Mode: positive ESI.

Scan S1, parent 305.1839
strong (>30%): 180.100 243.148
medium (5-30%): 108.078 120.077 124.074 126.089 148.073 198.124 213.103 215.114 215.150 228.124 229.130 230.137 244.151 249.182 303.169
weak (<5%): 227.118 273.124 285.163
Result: Formula candidates: C17H25N2O3+ 0.45. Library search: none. It comes off at 4.2 min.

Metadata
Species: Homo sapiens
Acquired on: maXis
Sample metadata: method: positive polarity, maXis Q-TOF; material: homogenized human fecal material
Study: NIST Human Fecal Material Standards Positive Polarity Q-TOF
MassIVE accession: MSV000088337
